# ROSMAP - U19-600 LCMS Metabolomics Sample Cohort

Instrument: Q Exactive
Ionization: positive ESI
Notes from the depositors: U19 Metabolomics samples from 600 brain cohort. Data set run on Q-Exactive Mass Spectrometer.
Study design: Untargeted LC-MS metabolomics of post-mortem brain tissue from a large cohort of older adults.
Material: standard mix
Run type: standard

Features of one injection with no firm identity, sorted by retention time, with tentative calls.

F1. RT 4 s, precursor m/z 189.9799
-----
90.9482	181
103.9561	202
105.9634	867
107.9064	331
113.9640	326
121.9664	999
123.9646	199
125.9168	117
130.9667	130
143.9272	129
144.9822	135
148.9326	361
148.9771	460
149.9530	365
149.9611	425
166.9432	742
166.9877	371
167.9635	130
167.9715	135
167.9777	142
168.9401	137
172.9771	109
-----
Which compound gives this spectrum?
Reads as inorganic or metal-containing ion. Confidence 0.65.

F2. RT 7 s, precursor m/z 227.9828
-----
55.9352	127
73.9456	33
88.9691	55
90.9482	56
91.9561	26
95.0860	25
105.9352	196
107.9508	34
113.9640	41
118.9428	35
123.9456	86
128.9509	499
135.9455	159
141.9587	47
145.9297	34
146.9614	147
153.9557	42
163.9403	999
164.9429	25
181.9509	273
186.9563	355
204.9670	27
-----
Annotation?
Reads as inorganic or metal-containing ion. Confidence 0.80.

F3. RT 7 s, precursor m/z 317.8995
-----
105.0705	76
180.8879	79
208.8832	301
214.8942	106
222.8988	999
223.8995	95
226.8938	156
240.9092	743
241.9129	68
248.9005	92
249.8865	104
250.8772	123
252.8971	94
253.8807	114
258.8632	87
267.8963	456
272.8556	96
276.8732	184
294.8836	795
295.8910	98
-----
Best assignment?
Reads as inorganic or metal-containing ion. Confidence 0.80.

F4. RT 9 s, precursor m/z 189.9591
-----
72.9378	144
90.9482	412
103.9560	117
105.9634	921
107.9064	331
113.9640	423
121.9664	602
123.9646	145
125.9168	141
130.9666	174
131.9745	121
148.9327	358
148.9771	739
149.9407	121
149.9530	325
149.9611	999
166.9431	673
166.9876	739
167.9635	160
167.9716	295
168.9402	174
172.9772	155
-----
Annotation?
Reads as inorganic or metal-containing ion. Confidence 0.80.

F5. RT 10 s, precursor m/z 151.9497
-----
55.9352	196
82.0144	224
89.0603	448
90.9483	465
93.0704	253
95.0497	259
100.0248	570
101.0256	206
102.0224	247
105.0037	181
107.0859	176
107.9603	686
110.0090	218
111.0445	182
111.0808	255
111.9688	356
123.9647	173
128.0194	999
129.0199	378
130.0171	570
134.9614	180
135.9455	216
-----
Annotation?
Mass differences fit CO2 to 107.9603. No formula scored well. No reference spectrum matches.

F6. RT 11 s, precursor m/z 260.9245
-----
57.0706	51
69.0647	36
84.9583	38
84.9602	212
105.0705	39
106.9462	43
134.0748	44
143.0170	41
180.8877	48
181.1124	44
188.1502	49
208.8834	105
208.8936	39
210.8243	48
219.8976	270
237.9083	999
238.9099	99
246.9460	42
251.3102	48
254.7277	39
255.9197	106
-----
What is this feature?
Reads as inorganic or metal-containing ion. Confidence 0.65.

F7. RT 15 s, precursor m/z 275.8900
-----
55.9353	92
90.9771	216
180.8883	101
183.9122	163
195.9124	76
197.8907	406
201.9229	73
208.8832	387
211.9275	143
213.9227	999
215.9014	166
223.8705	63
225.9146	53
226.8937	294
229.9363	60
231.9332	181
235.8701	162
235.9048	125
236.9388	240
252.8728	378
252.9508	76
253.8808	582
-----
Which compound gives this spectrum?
Reads as inorganic or metal-containing ion. Confidence 0.80.

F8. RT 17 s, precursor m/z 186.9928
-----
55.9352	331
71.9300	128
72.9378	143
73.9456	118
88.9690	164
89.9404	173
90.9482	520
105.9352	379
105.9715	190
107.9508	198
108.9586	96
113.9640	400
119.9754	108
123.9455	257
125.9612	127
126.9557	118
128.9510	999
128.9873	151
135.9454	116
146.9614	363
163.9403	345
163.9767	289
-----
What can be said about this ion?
Reads as inorganic or metal-containing ion. Confidence 0.80.
